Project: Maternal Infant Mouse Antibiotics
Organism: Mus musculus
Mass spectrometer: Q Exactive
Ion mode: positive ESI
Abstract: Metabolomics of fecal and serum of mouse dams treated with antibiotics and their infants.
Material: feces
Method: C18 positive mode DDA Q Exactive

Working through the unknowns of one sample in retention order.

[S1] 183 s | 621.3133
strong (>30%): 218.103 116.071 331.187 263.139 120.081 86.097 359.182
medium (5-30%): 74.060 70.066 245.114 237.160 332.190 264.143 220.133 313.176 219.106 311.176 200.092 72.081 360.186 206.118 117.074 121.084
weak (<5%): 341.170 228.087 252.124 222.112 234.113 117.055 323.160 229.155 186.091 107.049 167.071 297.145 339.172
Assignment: Likely formula C30H44N4O10 ([M+H]+, ion C30H45N4O10+).
Assigned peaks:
70.066 C4H8N+
72.081 C4H10N+
74.060 C3H8NO+
86.097 C5H12N+
116.071 C5H10NO2+
117.055 C5H9O3+
120.081 C8H10N+
200.092 C9H14NO4+
206.118 C12H16NO2+
218.103 C9H16NO5+
220.133 C13H18NO2+
222.112 C12H16NO3+
228.087 C10H14NO5+
234.113 C13H16NO3+
237.160 C13H21N2O2+
245.114 C10H17N2O5+
252.124 C13H18NO4+
263.139 C14H19N2O3+
311.176 C19H23N2O2+
313.176 C15H25N2O5+
323.160 C16H23N2O5+
331.187 C15H27N2O6+
341.170 C16H25N2O6+
359.182 C16H27N2O7+

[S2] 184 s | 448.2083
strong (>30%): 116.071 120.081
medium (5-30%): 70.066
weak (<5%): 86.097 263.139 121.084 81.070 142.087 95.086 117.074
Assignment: Likely formula C22H29N3O7 ([M+H]+, ion C22H30N3O7+). Likely class: Carboxylic acids and derivatives.
Assigned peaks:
70.066 C4H8N+
116.071 C5H10NO2+
120.081 C8H10N+

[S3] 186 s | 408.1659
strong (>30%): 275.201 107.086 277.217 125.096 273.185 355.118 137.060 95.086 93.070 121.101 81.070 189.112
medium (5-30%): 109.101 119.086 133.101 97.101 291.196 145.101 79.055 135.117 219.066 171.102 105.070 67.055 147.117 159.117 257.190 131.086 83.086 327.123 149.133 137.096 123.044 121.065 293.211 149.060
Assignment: Likely formula C20H22O8 ([M+NH4]+, ion C20H26NO8+).
Assigned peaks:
67.055 C5H7+
79.055 C6H7+
81.070 C6H9+
83.086 C6H11+
93.070 C7H9+
95.086 C7H11+
97.101 C7H13+
105.070 C8H9+
107.086 C8H11+
109.101 C8H13+
119.086 C9H11+
121.065 C8H9O+
123.044 C7H7O2+
125.096 C8H13O+
131.086 C10H11+
133.101 C10H13+
135.117 C10H15+
137.060 C8H9O2+
137.096 C9H13O+
145.101 C11H13+
147.117 C11H15+
149.060 C9H9O2+
149.133 C11H17+
159.117 C12H15+
171.102 C9H15O3+
189.112 C9H17O4+
219.066 C12H11O4+
257.190 C18H25O+
273.185 C18H25O2+
327.123 C19H19O5+
355.118 C20H19O6+

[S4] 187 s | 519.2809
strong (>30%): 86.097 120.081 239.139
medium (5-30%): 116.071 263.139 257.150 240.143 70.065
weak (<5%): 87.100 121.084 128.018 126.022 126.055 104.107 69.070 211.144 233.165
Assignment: Ion formula probably C26H39N4O7+. Likely class: Carboxylic acids and derivatives.
Assigned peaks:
70.065 C4H8N+
86.097 C5H12N+
116.071 C5H10NO2+
120.081 C8H10N+
239.139 C12H19N2O3+
257.150 C12H21N2O4+
263.139 C14H19N2O3+

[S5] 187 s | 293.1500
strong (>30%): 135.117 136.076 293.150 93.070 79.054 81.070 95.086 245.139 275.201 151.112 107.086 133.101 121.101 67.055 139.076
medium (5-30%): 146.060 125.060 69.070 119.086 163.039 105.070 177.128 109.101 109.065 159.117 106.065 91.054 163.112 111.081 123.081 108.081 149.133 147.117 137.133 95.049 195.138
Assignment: Ion formula probably C15H21N2O4+. Another ion of the same compound would help confirm this.
Assigned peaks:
67.055 C5H7+
69.070 C5H9+
79.054 C6H7+
81.070 C6H9+
91.054 C7H7+
93.070 C7H9+
95.049 C6H7O+
95.086 C7H11+
105.070 C8H9+
106.065 C7H8N+
107.086 C8H11+
108.081 C7H10N+
109.065 C7H9O+
109.101 C8H13+
111.081 C7H11O+
119.086 C9H11+
123.081 C8H11O+
125.060 C7H9O2+
133.101 C10H13+
135.117 C10H15+
136.076 C8H10NO+
137.133 C10H17+
139.076 C8H11O2+
146.060 C9H8NO+
147.117 C11H15+
149.133 C11H17+
151.112 C10H15O+
159.117 C12H15+
163.039 C9H7O3+
163.112 C11H15O+
177.128 C12H17O+
195.138 C12H19O2+
293.150 C15H21N2O4+ precursor

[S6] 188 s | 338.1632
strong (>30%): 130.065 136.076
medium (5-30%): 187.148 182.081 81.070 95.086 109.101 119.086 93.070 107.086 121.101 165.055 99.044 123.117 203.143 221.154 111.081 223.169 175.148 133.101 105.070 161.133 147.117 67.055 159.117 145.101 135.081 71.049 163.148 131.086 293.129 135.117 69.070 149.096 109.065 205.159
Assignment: Ion formula probably C14H28NO6S+. The call may need more than this one scan.
Ranked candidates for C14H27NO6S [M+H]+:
O=C(O)CCCCCCCCCCC(=O)NCCS(=O)(=O)O (in silico): 10%
not listed: 90%
Assigned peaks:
67.055 C5H7+
69.070 C5H9+
71.049 C4H7O+
81.070 C6H9+
93.070 C7H9+
95.086 C7H11+
99.044 C5H7O2+
105.070 C8H9+
107.086 C8H11+
109.065 C7H9O+
109.101 C8H13+
111.081 C7H11O+
119.086 C9H11+
123.117 C9H15+
130.065 C9H8N+
131.086 C10H11+
133.101 C10H13+
135.081 C9H11O+
135.117 C10H15+
136.076 C8H10NO+
145.101 C11H13+
147.117 C11H15+
149.096 C10H13O+
159.117 C12H15+
161.133 C12H17+
163.148 C12H19+
165.055 C9H9O3+
175.148 C13H19+
182.081 C9H12NO3+

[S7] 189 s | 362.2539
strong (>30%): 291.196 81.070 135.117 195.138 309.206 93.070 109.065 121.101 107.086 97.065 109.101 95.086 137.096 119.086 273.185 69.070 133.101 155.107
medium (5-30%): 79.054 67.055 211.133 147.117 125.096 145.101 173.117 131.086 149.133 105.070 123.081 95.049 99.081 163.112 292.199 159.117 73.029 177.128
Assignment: [M+NH4]+ of C18H32O6; a weak lead is delta14-9-PhytoF, CCC(O)C=CC(O)C1CC(O)C(CCCCCCCC(=O)O)O1 or something close to it.
Ranked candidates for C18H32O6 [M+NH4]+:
delta14-10-PhytoF, CCC(O)C=CC1OC(C(O)CCCCCCCC(=O)O)CC1O: 13%
delta14-9-PhytoF, CCC(O)C=CC(O)C1CC(O)C(CCCCCCCC(=O)O)O1: 9%
delta10-13-PhytoF, CCC1OC(C(O)C=CC(O)CCCCCCCC(=O)O)CC1O: 4%
FA 18:2+4O, CCC(O)C1CC(O)C(C=CC(O)CCCCCCCC(=O)O)O1: 4%
not listed: 70%
Assigned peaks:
67.055 C5H7+
69.070 C5H9+
73.029 C3H5O2+
79.054 C6H7+
81.070 C6H9+
93.070 C7H9+
95.049 C6H7O+
95.086 C7H11+
97.065 C6H9O+
99.081 C6H11O+
105.070 C8H9+
107.086 C8H11+
109.065 C7H9O+
109.101 C8H13+
119.086 C9H11+
123.081 C8H11O+
125.096 C8H13O+
131.086 C10H11+
133.101 C10H13+
135.117 C10H15+
137.096 C9H13O+
145.101 C11H13+
147.117 C11H15+
149.133 C11H17+
155.107 C9H15O2+
159.117 C12H15+
163.112 C11H15O+
173.117 C9H17O3+
177.128 C12H17O+
195.138 C12H19O2+
273.185 C18H25O2+
291.196 C18H27O3+
309.206 C18H29O4+

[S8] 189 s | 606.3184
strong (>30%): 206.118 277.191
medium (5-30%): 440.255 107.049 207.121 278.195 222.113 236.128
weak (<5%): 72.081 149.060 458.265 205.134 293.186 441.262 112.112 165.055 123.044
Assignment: Ion formula probably C34H44N3O7+.
Ranked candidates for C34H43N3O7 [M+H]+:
O=C(CCc1ccc(O)cc1)NCCCCN(CCCNC(=O)CCc1ccc(O)cc1)C(=O)CCc1ccc(O)c(O)c1 (in silico): 6%
O=C(CCc1ccc(O)c(O)c1)NCCCCN(CCCNC(=O)CCc1ccc(O)cc1)C(=O)CCc1ccc(O)cc1 (in silico): 4%
not listed: 90%
Assigned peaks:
72.081 C4H10N+
107.049 C7H7O+
149.060 C9H9O2+
205.134 C12H17N2O+
206.118 C12H16NO2+
222.113 C12H16NO3+
236.128 C13H18NO3+
277.191 C16H25N2O2+
293.186 C16H25N2O3+
440.255 C25H34N3O4+
458.265 C25H36N3O5+

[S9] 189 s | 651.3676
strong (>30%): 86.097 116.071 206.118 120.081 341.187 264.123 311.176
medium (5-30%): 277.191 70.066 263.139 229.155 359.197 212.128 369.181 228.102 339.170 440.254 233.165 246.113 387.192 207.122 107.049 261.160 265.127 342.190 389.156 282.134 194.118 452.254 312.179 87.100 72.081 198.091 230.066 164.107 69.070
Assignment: Small ions: 164.107 C10H14NO+, 120.081 C8H10N+, 116.071 C5H10NO2+, 107.049 C7H7O+, 86.097 C5H12N+, 72.081 C4H10N+, 70.066 C4H8N+, 69.070 C5H9+.

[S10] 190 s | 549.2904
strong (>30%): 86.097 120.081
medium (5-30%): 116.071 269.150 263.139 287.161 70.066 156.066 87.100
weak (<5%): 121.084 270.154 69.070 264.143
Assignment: Small ions: 156.066 C7H10NO3+, 120.081 C8H10N+, 116.071 C5H10NO2+, 86.097 C5H12N+, 70.066 C4H8N+.

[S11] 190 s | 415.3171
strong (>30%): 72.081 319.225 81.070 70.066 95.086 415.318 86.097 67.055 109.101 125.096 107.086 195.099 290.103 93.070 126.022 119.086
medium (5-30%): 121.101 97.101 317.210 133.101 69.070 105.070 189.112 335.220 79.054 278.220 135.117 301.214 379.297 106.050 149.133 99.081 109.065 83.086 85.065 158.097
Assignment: Likely formula C22H42N2O5 ([M+H]+, ion C22H43N2O5+). This scan alone may not settle the call.
Assigned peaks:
67.055 C5H7+
69.070 C5H9+
70.066 C4H8N+
72.081 C4H10N+
79.054 C6H7+
81.070 C6H9+
83.086 C6H11+
85.065 C5H9O+
86.097 C5H12N+
93.070 C7H9+
95.086 C7H11+
97.101 C7H13+
99.081 C6H11O+
105.070 C8H9+
106.050 C3H8NO3+
107.086 C8H11+
109.065 C7H9O+
109.101 C8H13+
119.086 C9H11+
125.096 C8H13O+
133.101 C10H13+
135.117 C10H15+
149.133 C11H17+
158.097 C11H12N+
189.112 C9H17O4+
379.297 C22H39N2O3+
415.318 C22H43N2O5+ precursor

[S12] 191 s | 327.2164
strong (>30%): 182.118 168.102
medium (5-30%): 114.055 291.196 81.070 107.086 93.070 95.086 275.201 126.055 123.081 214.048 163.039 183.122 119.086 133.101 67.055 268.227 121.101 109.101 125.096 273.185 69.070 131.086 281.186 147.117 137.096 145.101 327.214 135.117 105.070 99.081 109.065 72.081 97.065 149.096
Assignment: Ion formula C18H31O5+; adduct and structure open. This scan alone may not settle the call. Some main peaks are unassigned, so the spectrum may be mixed.

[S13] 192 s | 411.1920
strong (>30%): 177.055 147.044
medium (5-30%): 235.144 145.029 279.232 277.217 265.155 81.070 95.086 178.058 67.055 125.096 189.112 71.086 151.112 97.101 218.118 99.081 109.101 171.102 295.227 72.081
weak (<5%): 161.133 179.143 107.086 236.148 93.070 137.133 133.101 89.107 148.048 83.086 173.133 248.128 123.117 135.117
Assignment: Tentatively COc1cc(C=CC(=O)NCCCCNC(=O)C=Cc2ccc(O)cc2)ccc1O (C23H26N2O5, [M+H]+). Likely class: Cinnamic acids and derivatives.
Ranked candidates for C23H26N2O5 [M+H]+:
COc1cc(C=CC(=O)NCCCCNC(=O)C=Cc2ccc(O)cc2)ccc1O: 70%
Coumaroyl feruloylputrescine, COc1cc(C=CC(=O)N(CCCCN)C(=O)C=Cc2ccc(O)cc2)ccc1O: 4%
not listed: 26%
Assigned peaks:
67.055 C5H7+
71.086 C5H11+
72.081 C4H10N+
81.070 C6H9+
93.070 C7H9+
95.086 C7H11+
97.101 C7H13+
99.081 C6H11O+
107.086 C8H11+
109.101 C8H13+
125.096 C8H13O+
145.029 C9H5O2+
147.044 C9H7O2+
151.112 C10H15O+
161.133 C12H17+
171.102 C9H15O3+
177.055 C10H9O3+
179.143 C12H19O+
189.112 C9H17O4+
218.118 C13H16NO2+
235.144 C13H19N2O2+
265.155 C14H21N2O3+

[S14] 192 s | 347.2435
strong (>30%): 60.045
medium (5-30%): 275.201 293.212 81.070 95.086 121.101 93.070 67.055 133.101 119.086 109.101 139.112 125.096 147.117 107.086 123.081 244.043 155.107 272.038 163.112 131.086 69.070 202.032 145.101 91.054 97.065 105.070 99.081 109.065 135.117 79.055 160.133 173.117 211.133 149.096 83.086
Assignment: Ion formula probably C18H35O6+.
Assigned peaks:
67.055 C5H7+
69.070 C5H9+
79.055 C6H7+
81.070 C6H9+
83.086 C6H11+
91.054 C7H7+
93.070 C7H9+
95.086 C7H11+
97.065 C6H9O+
99.081 C6H11O+
105.070 C8H9+
107.086 C8H11+
109.065 C7H9O+
109.101 C8H13+
119.086 C9H11+
123.081 C8H11O+
125.096 C8H13O+
131.086 C10H11+
133.101 C10H13+
135.117 C10H15+
139.112 C9H15O+
145.101 C11H13+
147.117 C11H15+
149.096 C10H13O+
155.107 C9H15O2+
163.112 C11H15O+
173.117 C9H17O3+
275.201 C18H27O2+
293.212 C18H29O3+

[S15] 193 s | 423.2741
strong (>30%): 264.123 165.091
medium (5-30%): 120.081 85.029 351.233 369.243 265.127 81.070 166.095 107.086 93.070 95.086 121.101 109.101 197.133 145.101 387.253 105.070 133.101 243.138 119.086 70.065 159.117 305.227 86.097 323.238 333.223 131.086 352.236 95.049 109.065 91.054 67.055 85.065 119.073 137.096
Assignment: Losses from the precursor: 3 H2O to 369.243. Small ions: 165.091 C10H13O2+, 159.117 C12H15+, 145.101 C11H13+, 137.096 C9H13O+, 133.101 C10H13+, 131.086 C10H11+, 120.081 C8H10N+, 119.086 C9H11+, 109.101 C8H13+, 109.065 C7H9O+, 107.086 C8H11+, 105.070 C8H9+, 95.086 C7H11+, 95.049 C6H7O+, 93.070 C7H9+, 91.054 C7H7+, 86.097 C5H12N+, 85.065 C5H9O+, 85.029 C4H5O2+, 81.070 C6H9+, 70.065 C4H8N+, 67.055 C5H7+.

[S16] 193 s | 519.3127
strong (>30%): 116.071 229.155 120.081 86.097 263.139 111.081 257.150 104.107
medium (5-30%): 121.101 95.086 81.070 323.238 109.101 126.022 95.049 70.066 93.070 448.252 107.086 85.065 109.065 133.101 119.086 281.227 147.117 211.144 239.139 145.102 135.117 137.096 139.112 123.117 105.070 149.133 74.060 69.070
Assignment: Small ions: 149.133 C11H17+, 147.117 C11H15+, 145.102 C11H13+, 139.112 C9H15O+, 137.096 C9H13O+, 135.117 C10H15+, 133.101 C10H13+, 123.117 C9H15+, 120.081 C8H10N+, 119.086 C9H11+, 116.071 C5H10NO2+, 111.081 C7H11O+, 109.101 C8H13+, 109.065 C7H9O+, 107.086 C8H11+, 105.070 C8H9+, 104.107 C5H14NO+, 95.086 C7H11+, 95.049 C6H7O+, 93.070 C7H9+, 86.097 C5H12N+, 85.065 C5H9O+, 81.070 C6H9+, 74.060 C3H8NO+, 70.066 C4H8N+, 69.070 C5H9+.
